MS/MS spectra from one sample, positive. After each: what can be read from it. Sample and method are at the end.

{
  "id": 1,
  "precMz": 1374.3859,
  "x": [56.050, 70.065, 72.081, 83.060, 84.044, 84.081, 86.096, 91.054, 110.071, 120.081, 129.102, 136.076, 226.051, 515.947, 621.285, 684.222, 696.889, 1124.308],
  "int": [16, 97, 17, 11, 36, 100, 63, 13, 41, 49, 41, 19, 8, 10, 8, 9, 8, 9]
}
Low-mass fragments fit 136.076 C8H10NO+, 129.102 C6H13N2O+, 120.081 C8H10N+, 110.071 C5H8N3+, 91.054 C7H7+, 86.096 C5H12N+, 84.081 C5H10N+, 84.044 C4H6NO+, 83.060 C4H7N2+, 72.081 C4H10N+, 70.065 C4H8N+, 56.050 C3H6N+. Possible markers: 136.076 (tyrosine immonium), 120.081 (phenylalanine immonium), 110.071 (histidine immonium). tR 299 s.

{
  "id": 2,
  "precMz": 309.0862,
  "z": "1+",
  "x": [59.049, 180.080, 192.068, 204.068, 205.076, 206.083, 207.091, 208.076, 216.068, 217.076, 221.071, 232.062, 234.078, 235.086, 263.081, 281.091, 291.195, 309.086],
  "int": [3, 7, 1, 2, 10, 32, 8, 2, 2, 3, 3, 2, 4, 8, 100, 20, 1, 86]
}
[M+H]+ of C17H12N2O4; best candidate, uncertain: Flazin, O=C(O)c1cc2c([nH]c3ccccc32)c(-c2ccc(CO)o2)n1. Confidence 0.52. tR 299 s.
Peak assignments: 309.086: C17H13N2O4+ (precursor); 281.091: C16H13N2O3+; 263.081: C16H11N2O2+; 235.086: C15H11N2O+; 207.091: C14H11N2+; 206.083: C14H10N2+•; 205.076: C14H9N2+; 180.080: C13H10N+
Possible structures for C17H12N2O4 [M+H]+ (probability): 52% Flazin, O=C(O)c1cc2c([nH]c3ccccc32)c(-c2ccc(CO)o2)n1; 3% O=C1c2ncccc2-c2[nH]c(=O)c3cc(CO)c(CO)cc3c21; 45% not listed

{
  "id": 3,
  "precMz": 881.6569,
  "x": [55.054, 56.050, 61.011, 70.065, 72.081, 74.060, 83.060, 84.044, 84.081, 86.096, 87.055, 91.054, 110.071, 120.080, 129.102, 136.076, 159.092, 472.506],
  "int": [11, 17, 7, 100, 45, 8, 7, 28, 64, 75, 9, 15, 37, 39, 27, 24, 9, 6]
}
Tentative composition C48H89N4O10+. This ion alone may not settle the call. Confidence 0.54. tR 300 s.
Peak assignments: 159.092: C10H11N2+; 136.076: C8H10NO+; 129.102: C6H13N2O+; 120.080: C8H10N+; 110.071: C5H8N3+; 91.054: C7H7+; 87.055: C3H7N2O+; 86.096: C5H12N+; 84.081: C5H10N+; 84.044: C4H6NO+; 83.060: C4H7N2+; 74.060: C3H8NO+; 72.081: C4H10N+; 70.065: C4H8N+; 56.050: C3H6N+; 55.054: C4H7+

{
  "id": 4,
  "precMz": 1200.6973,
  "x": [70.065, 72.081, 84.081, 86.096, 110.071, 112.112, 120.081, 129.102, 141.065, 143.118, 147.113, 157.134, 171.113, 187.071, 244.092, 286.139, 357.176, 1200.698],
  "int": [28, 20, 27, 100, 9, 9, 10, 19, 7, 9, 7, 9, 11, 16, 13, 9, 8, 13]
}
Low-mass fragments fit 171.113 C8H15N2O2+, 157.134 C8H17N2O+, 147.113 C6H15N2O2+, 143.118 C7H15N2O+, 141.065 C6H9N2O2+, 129.102 C6H13N2O+, 120.081 C8H10N+, 112.112 C7H14N+, 110.071 C5H8N3+, 86.096 C5H12N+, 84.081 C5H10N+, 72.081 C4H10N+, 70.065 C4H8N+. Possible markers: 86.096 (leucine or isoleucine immonium), 84.081 (lysine or pipecolate immonium), 70.065 (proline immonium). tR 300 s.

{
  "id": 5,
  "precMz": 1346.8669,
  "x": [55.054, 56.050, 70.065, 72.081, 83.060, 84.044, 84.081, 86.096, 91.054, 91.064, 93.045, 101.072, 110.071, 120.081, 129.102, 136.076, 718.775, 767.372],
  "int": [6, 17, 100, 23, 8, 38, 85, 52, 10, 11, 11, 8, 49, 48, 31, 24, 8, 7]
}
Low-mass fragments fit 136.076 C8H10NO+, 129.102 C6H13N2O+, 120.081 C8H10N+, 110.071 C5H8N3+, 93.045 C5H5N2+, 91.054 C7H7+, 86.096 C5H12N+, 84.081 C5H10N+, 84.044 C4H6NO+, 83.060 C4H7N2+, 72.081 C4H10N+, 70.065 C4H8N+, 56.050 C3H6N+, 55.054 C4H7+. Possible markers: 136.076 (tyrosine immonium), 120.081 (phenylalanine immonium), 110.071 (histidine immonium). tR 300 s.

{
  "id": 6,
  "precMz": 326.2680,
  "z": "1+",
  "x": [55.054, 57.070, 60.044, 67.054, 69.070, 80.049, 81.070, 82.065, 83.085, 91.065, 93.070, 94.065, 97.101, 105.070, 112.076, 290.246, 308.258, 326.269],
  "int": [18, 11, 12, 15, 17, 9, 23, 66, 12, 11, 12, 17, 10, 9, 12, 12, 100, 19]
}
Tentatively the lipid SPB 19:3;O3 (C19H35NO3, [M+H]+). Confidence 0.75. tR 301 s.
Peak assignments: 326.269: C19H36NO3+ (precursor); 308.258: C19H34NO2+; 290.246: C19H32NO+; 112.076: C6H10NO+; 105.070: C8H9+; 97.101: C7H13+; 94.065: C6H8N+; 93.070: C7H9+; 83.085: C6H11+; 82.065: C5H8N+; 81.070: C6H9+; 80.049: C5H6N+; 69.070: C5H9+; 67.054: C5H7+; 60.044: C2H6NO+; 57.070: C4H9+; 55.054: C4H7+

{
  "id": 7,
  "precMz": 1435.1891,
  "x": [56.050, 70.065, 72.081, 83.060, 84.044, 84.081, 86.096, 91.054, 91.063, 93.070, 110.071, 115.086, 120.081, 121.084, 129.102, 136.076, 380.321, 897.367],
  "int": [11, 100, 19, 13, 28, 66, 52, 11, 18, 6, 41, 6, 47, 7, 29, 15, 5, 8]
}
Low-mass fragments fit 136.076 C8H10NO+, 129.102 C6H13N2O+, 120.081 C8H10N+, 115.086 C5H11N2O+, 110.071 C5H8N3+, 93.070 C7H9+, 91.054 C7H7+, 86.096 C5H12N+, 84.081 C5H10N+, 84.044 C4H6NO+, 83.060 C4H7N2+, 72.081 C4H10N+, 70.065 C4H8N+, 56.050 C3H6N+. Possible markers: 120.081 (phenylalanine immonium), 110.071 (histidine immonium), 86.096 (leucine or isoleucine immonium). tR 302 s.

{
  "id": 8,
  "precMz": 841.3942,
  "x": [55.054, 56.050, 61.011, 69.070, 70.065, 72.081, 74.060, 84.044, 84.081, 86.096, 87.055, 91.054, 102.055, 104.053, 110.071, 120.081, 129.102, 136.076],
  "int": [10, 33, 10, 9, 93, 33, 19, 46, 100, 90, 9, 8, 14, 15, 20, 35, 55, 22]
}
Tentative composition C39H58N6NaO13+. This ion alone may not settle the call. Confidence 0.82. tR 303 s.
Peak assignments: 136.076: C8H10NO+; 129.102: C6H13N2O+; 120.081: C8H10N+; 110.071: C5H8N3+; 102.055: C4H8NO2+; 91.054: C7H7+; 87.055: C3H7N2O+; 86.096: C5H12N+; 84.081: C5H10N+; 84.044: C4H6NO+; 74.060: C3H8NO+; 72.081: C4H10N+; 70.065: C4H8N+; 69.070: C5H9+; 56.050: C3H6N+; 55.054: C4H7+

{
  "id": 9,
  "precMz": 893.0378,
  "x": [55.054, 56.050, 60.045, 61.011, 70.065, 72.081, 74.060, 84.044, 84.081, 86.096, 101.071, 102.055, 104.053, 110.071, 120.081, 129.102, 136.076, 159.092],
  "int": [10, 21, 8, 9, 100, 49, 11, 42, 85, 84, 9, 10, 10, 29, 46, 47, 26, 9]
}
Low-mass fragments fit 159.092 C10H11N2+, 136.076 C8H10NO+, 129.102 C6H13N2O+, 120.081 C8H10N+, 110.071 C5H8N3+, 102.055 C4H8NO2+, 101.071 C4H9N2O+, 86.096 C5H12N+, 84.081 C5H10N+, 84.044 C4H6NO+, 74.060 C3H8NO+, 72.081 C4H10N+, 70.065 C4H8N+, 60.045 C2H6NO+, 56.050 C3H6N+, 55.054 C4H7+. Possible markers: 136.076 (tyrosine immonium), 120.081 (phenylalanine immonium), 110.071 (histidine immonium). tR 304 s.

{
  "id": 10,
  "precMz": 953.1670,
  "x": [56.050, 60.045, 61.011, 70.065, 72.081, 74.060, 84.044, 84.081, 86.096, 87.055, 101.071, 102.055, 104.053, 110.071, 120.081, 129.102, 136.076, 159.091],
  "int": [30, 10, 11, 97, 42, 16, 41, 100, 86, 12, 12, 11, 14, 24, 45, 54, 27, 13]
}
Low-mass fragments fit 136.076 C8H10NO+, 129.102 C6H13N2O+, 120.081 C8H10N+, 110.071 C5H8N3+, 102.055 C4H8NO2+, 101.071 C4H9N2O+, 87.055 C3H7N2O+, 86.096 C5H12N+, 84.081 C5H10N+, 84.044 C4H6NO+, 74.060 C3H8NO+, 72.081 C4H10N+, 70.065 C4H8N+, 60.045 C2H6NO+, 56.050 C3H6N+. Possible markers: 136.076 (tyrosine immonium), 120.081 (phenylalanine immonium), 110.071 (histidine immonium). tR 304 s.

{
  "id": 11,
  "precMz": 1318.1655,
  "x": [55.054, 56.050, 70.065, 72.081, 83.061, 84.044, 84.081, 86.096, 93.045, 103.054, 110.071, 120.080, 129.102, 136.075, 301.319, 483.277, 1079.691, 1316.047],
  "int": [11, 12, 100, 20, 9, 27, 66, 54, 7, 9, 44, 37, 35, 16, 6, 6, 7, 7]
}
Low-mass fragments fit 136.075 C8H10NO+, 129.102 C6H13N2O+, 120.080 C8H10N+, 110.071 C5H8N3+, 103.054 C8H7+, 93.045 C5H5N2+, 86.096 C5H12N+, 84.081 C5H10N+, 84.044 C4H6NO+, 83.061 C4H7N2+, 72.081 C4H10N+, 70.065 C4H8N+, 56.050 C3H6N+, 55.054 C4H7+. Possible markers: 136.075 (tyrosine immonium), 120.080 (phenylalanine immonium), 110.071 (histidine immonium). tR 308 s.

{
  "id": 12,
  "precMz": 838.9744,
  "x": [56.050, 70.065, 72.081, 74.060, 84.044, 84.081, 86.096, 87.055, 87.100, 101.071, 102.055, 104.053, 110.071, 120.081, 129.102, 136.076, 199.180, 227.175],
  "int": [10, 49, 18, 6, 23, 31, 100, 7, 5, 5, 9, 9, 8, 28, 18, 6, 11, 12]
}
Low-mass fragments fit 136.076 C8H10NO+, 129.102 C6H13N2O+, 120.081 C8H10N+, 110.071 C5H8N3+, 102.055 C4H8NO2+, 87.055 C3H7N2O+, 86.096 C5H12N+, 84.081 C5H10N+, 84.044 C4H6NO+, 74.060 C3H8NO+, 72.081 C4H10N+, 70.065 C4H8N+, 56.050 C3H6N+. Possible markers: 120.081 (phenylalanine immonium), 86.096 (leucine or isoleucine immonium), 84.081 (lysine or pipecolate immonium). tR 310 s.

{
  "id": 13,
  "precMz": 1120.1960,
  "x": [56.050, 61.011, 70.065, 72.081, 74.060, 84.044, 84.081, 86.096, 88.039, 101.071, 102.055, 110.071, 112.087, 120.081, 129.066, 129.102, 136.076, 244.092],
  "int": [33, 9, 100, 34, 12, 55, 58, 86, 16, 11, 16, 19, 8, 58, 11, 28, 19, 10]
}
Low-mass fragments fit 136.076 C8H10NO+, 129.102 C6H13N2O+, 129.066 C5H9N2O2+, 120.081 C8H10N+, 112.087 C5H10N3+, 110.071 C5H8N3+, 102.055 C4H8NO2+, 101.071 C4H9N2O+, 88.039 C3H6NO2+, 86.096 C5H12N+, 84.081 C5H10N+, 84.044 C4H6NO+, 74.060 C3H8NO+, 72.081 C4H10N+, 70.065 C4H8N+, 56.050 C3H6N+. Possible markers: 136.076 (tyrosine immonium), 120.081 (phenylalanine immonium), 110.071 (histidine immonium). tR 312 s.

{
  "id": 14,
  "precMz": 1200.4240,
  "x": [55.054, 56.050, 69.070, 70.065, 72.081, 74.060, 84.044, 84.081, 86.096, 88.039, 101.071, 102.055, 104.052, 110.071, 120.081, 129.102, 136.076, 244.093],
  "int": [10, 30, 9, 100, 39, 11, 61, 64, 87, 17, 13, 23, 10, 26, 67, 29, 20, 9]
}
Low-mass fragments fit 136.076 C8H10NO+, 129.102 C6H13N2O+, 120.081 C8H10N+, 110.071 C5H8N3+, 102.055 C4H8NO2+, 101.071 C4H9N2O+, 88.039 C3H6NO2+, 86.096 C5H12N+, 84.081 C5H10N+, 84.044 C4H6NO+, 74.060 C3H8NO+, 72.081 C4H10N+, 70.065 C4H8N+, 69.070 C5H9+, 56.050 C3H6N+, 55.054 C4H7+. Possible markers: 136.076 (tyrosine immonium), 120.081 (phenylalanine immonium), 110.071 (histidine immonium). tR 312 s.

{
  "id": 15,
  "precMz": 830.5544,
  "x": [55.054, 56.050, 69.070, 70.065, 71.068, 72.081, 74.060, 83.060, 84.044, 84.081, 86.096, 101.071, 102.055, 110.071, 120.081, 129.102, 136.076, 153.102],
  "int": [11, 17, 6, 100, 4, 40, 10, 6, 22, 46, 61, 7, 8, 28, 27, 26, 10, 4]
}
Low-mass fragments fit 136.076 C8H10NO+, 129.102 C6H13N2O+, 120.081 C8H10N+, 110.071 C5H8N3+, 102.055 C4H8NO2+, 101.071 C4H9N2O+, 86.096 C5H12N+, 84.081 C5H10N+, 84.044 C4H6NO+, 83.060 C4H7N2+, 74.060 C3H8NO+, 72.081 C4H10N+, 70.065 C4H8N+, 69.070 C5H9+, 56.050 C3H6N+, 55.054 C4H7+. Possible markers: 120.081 (phenylalanine immonium), 110.071 (histidine immonium), 86.096 (leucine or isoleucine immonium). tR 313 s.

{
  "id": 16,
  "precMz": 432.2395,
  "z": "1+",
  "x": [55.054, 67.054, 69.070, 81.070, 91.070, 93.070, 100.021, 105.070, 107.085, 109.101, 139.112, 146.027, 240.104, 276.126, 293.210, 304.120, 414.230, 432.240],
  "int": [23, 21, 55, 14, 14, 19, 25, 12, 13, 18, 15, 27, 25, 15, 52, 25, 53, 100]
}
Tentative composition C21H38NO6S+. A better scan would help confirm this. Confidence 0.69. tR 315 s.
Peak assignments: 432.240: C21H38NO6S+ (precursor); 414.230: C21H36NO5S+; 304.120: C13H22NO5S+; 293.210: C18H29O3+; 276.126: C12H22NO4S+; 240.104: C12H18NO2S+; 146.027: C5H8NO2S+; 139.112: C9H15O+; 109.101: C8H13+; 107.085: C8H11+; 105.070: C8H9+; 100.021: C4H6NS+; 93.070: C7H9+; 81.070: C6H9+; 69.070: C5H9+; 67.054: C5H7+; 55.054: C4H7+

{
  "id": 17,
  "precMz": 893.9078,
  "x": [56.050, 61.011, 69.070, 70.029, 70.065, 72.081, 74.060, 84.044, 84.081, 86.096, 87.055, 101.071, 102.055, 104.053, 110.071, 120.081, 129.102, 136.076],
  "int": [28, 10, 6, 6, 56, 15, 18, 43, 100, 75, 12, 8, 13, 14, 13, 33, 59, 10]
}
Low-mass fragments fit 136.076 C8H10NO+, 129.102 C6H13N2O+, 120.081 C8H10N+, 110.071 C5H8N3+, 102.055 C4H8NO2+, 101.071 C4H9N2O+, 87.055 C3H7N2O+, 86.096 C5H12N+, 84.081 C5H10N+, 84.044 C4H6NO+, 74.060 C3H8NO+, 72.081 C4H10N+, 70.065 C4H8N+, 70.029 C3H4NO+, 69.070 C5H9+, 56.050 C3H6N+. Possible markers: 120.081 (phenylalanine immonium), 86.096 (leucine or isoleucine immonium), 84.081 (lysine or pipecolate immonium). tR 319 s.

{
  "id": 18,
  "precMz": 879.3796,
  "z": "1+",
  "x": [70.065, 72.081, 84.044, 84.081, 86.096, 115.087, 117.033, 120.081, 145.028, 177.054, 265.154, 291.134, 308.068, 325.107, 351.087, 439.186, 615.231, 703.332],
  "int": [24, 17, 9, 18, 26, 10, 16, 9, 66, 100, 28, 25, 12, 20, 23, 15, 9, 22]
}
Ion C48H55N4O12+, likely [M+H]+ of C48H54N4O12; structure open. Confidence 0.75. tR 321 s.
Peak assignments: 703.332: C38H47N4O9+; 439.186: C24H27N2O6+; 291.134: C15H19N2O4+; 265.154: C14H21N2O3+; 177.054: C10H9O3+; 145.028: C9H5O2+; 120.081: C8H10N+; 117.033: C8H5O+; 115.087: C5H11N2O+; 86.096: C5H12N+; 84.081: C5H10N+; 84.044: C4H6NO+; 72.081: C4H10N+; 70.065: C4H8N+
Possible structures for C48H54N4O12 [M+H]+ (probability): 11% COc1cc(C=CC(=O)NCCCCN(C(=O)C=Cc2ccc(O)c(OC)c2)N(CCCCNC(=O)C=Cc2ccc(O)c(OC)c2)C(=O)C=Cc2ccc(O)c(OC)c2)ccc1O (in silico); 89% not listed

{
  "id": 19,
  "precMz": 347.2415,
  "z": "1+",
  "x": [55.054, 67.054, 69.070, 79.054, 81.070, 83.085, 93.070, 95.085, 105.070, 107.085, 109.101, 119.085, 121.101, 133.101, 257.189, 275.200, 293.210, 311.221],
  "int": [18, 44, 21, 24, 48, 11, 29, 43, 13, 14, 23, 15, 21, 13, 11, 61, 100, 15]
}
Ion C18H35O6+, likely [M+H]+ of C18H34O6; structure open. Confidence 0.98. tR 321 s.
Peak assignments: 311.221: C18H31O4+; 293.210: C18H29O3+; 275.200: C18H27O2+; 257.189: C18H25O+; 133.101: C10H13+; 121.101: C9H13+; 119.085: C9H11+; 109.101: C8H13+; 107.085: C8H11+; 105.070: C8H9+; 95.085: C7H11+; 93.070: C7H9+; 83.085: C6H11+; 81.070: C6H9+; 79.054: C6H7+; 69.070: C5H9+; 67.054: C5H7+; 55.054: C4H7+
Possible structures for C18H34O6 [M+H]+ (probability): 30% Phloionic acid, O=C(O)CCCCCCCC(O)C(O)CCCCCCCC(=O)O; 70% not listed

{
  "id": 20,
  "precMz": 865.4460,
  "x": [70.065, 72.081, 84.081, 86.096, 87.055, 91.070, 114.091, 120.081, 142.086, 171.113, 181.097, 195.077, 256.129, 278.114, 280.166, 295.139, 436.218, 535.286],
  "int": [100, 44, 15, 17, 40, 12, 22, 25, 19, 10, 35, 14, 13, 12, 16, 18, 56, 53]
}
Low-mass fragments fit 171.113 C8H15N2O2+, 142.086 C7H12NO2+, 120.081 C8H10N+, 114.091 C6H12NO+, 87.055 C3H7N2O+, 86.096 C5H12N+, 84.081 C5H10N+, 72.081 C4H10N+, 70.065 C4H8N+. Possible markers: 120.081 (phenylalanine immonium), 86.096 (leucine or isoleucine immonium), 84.081 (lysine or pipecolate immonium). tR 323 s.

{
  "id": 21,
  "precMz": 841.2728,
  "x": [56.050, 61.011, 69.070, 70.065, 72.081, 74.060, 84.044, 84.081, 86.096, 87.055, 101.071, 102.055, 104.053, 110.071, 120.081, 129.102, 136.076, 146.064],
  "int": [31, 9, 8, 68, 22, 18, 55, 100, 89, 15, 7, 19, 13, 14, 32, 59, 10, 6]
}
Low-mass fragments fit 136.076 C8H10NO+, 129.102 C6H13N2O+, 120.081 C8H10N+, 110.071 C5H8N3+, 102.055 C4H8NO2+, 101.071 C4H9N2O+, 87.055 C3H7N2O+, 86.096 C5H12N+, 84.081 C5H10N+, 84.044 C4H6NO+, 74.060 C3H8NO+, 72.081 C4H10N+, 70.065 C4H8N+, 69.070 C5H9+, 56.050 C3H6N+. Possible markers: 120.081 (phenylalanine immonium), 86.096 (leucine or isoleucine immonium), 84.081 (lysine or pipecolate immonium). tR 323 s.

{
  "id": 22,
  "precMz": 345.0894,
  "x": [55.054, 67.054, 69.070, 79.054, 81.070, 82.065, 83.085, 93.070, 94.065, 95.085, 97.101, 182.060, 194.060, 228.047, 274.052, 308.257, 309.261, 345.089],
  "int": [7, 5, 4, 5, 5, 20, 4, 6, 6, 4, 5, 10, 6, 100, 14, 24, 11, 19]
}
Ion C17H17N2O4S+, likely [M+H]+ of C17H16N2O4S; structure open. Confidence 0.80. tR 324 s.
Peak assignments: 345.089: C17H17N2O4S+ (precursor); 274.052: C14H12NO3S+; 228.047: C13H10NOS+; 194.060: C13H8NO+; 182.060: C12H8NO+; 95.085: C7H11+; 94.065: C6H8N+; 93.070: C7H9+; 83.085: C6H11+; 82.065: C5H8N+; 81.070: C6H9+; 79.054: C6H7+; 69.070: C5H9+; 67.054: C5H7+; 55.054: C4H7+

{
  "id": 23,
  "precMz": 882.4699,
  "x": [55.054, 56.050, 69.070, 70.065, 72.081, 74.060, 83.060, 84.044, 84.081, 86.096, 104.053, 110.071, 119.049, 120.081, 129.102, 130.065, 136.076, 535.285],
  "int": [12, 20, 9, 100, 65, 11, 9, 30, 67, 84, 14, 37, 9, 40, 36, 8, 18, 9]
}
Low-mass fragments fit 136.076 C8H10NO+, 130.065 C9H8N+, 129.102 C6H13N2O+, 120.081 C8H10N+, 110.071 C5H8N3+, 86.096 C5H12N+, 84.081 C5H10N+, 84.044 C4H6NO+, 83.060 C4H7N2+, 74.060 C3H8NO+, 72.081 C4H10N+, 70.065 C4H8N+, 69.070 C5H9+, 56.050 C3H6N+, 55.054 C4H7+. Possible markers: 136.076 (tyrosine immonium), 120.081 (phenylalanine immonium), 110.071 (histidine immonium). tR 324 s.

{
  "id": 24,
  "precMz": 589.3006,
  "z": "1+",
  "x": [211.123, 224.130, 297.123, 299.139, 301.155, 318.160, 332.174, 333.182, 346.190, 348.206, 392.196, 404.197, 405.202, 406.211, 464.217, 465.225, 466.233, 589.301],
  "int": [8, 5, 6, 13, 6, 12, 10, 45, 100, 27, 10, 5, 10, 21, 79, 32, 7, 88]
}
Ion C33H41N4O6+, likely [M+H]+ of C33H40N4O6; structure open. Confidence 0.85. tR 325 s.
Peak assignments: 589.301: C33H41N4O6+ (precursor); 466.233: C26H32N3O5+; 464.217: C26H30N3O5+; 406.211: C24H28N3O3+; 405.202: C21H29N2O6+; 404.197: C24H26N3O3+; 392.196: C23H26N3O3+; 348.206: C22H26N3O+; 346.190: C22H24N3O+; 333.182: C21H23N3O+•; 332.174: C21H22N3O+; 318.160: C20H20N3O+; 301.155: C17H21N2O3+; 299.139: C17H19N2O3+; 297.123: C17H17N2O3+; 211.123: C14H15N2+
Possible structures for C33H40N4O6 [M+H]+ (probability): 10% CC=C1C(=CC2=NC(=Cc3[nH]c(CC4NC(=O)C(CC)=C4C)c(C)c3CCC(=O)O)C(CCC(=O)O)=C2C)NC(=O)C1C (in silico); 90% not listed

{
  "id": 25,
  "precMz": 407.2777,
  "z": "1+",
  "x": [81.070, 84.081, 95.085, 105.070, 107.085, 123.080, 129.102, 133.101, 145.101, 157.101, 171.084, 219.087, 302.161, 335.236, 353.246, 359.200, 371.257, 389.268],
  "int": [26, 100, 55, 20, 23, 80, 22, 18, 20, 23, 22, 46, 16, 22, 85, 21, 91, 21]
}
Mass differences fit H2O to 389.268, 2 H2O to 371.257, 3 H2O to 353.246. Low-mass fragments fit 157.101 C12H13+, 145.101 C11H13+, 133.101 C10H13+, 129.102 C6H13N2O+, 123.080 C8H11O+, 107.085 C8H11+, 105.070 C8H9+, 95.085 C7H11+, 84.081 C5H10N+, 81.070 C6H9+. Possible markers: 84.081 (lysine or pipecolate immonium). tR 325 s.

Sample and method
Organism: Mus musculus
MS platform: Q Exactive
Study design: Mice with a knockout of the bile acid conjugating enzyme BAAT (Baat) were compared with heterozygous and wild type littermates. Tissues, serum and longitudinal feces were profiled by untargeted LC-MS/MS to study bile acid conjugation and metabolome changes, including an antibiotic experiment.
Sample metadata: extract: 70% methanol; material: cecum
Project: BAAT knockout mouse metabolome
